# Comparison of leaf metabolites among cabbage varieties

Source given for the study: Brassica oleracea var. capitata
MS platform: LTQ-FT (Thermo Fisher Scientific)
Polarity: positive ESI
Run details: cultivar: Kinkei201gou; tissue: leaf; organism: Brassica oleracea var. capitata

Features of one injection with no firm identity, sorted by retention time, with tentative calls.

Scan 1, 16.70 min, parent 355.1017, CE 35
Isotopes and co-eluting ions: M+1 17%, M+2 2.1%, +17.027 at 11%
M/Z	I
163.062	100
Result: Composition C16H19O9+; not identified further. This scan alone may not settle the call. Some main peaks are unassigned, so the spectrum may be mixed.

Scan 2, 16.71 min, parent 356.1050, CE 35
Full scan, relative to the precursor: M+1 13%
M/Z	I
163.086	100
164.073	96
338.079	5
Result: Best ion formula, uncertain: C16H19O9+. What was isolated is the M+1 isotope of that ion.

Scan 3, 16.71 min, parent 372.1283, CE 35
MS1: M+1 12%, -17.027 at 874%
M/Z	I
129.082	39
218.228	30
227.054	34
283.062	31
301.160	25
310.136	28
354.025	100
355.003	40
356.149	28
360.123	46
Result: Composition C16H22NO9+; not identified further. Another ion of the same compound would help confirm this. Some main peaks are unassigned, so the spectrum may be mixed.

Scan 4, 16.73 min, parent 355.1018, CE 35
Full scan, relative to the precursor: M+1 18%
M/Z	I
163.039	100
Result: Likely Chlorogenic Acid, O=C(C=Cc1ccc(O)c(O)c1)OC1CC(O)(C(=O)O)CC(O)C1O or a close isomer (C16H18O9, [M+H]+). This scan alone may not settle the call.
Candidates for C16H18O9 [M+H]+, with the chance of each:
Chlorogenic Acid, O=C(C=Cc1ccc(O)c(O)c1)OC1CC(O)(C(=O)O)CC(O)C1O, p=0.43
Cryptochlorogenic acid, O=C(C=Cc1ccc(O)c(O)c1)OC1C(O)CC(O)(C(=O)O)CC1O, p=0.10
1-Caffeoylquinic acid, O=C(C=Cc1ccc(O)c(O)c1)OC1(C(=O)O)CC(O)C(O)C(O)C1, p=0.08
O=C(C=Cc1ccc(O)c(O)c1)OC1CC(O)C(C(=O)O)C(O)C1O, p=0.03
O=C(C=Cc1ccc(O)c(O)c1)OC(=O)C1(O)CC(O)C(O)C(O)C1, p=0.03
none of these, p=0.33
Peak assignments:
163.039 C9H7O3+

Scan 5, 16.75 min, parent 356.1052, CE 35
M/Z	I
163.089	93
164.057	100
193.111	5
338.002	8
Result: Best ion formula, uncertain: C16H19O9+. What was isolated is the M+1 isotope of that ion.

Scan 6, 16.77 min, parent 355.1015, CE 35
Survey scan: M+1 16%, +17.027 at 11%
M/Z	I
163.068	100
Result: Composition C16H19O9+; not identified further. This scan alone may not settle the call. Some main peaks are unassigned, so the spectrum may be mixed.

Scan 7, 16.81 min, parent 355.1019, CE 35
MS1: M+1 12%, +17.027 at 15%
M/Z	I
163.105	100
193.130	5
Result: Composition C16H19O9+; not identified further. This scan alone may not settle the call. Some main peaks are unassigned, so the spectrum may be mixed.

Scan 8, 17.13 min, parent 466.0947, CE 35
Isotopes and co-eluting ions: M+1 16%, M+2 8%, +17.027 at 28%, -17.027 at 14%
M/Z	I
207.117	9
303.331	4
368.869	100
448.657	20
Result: Likely inorganic or metal-containing ion. This scan alone may not settle the call.
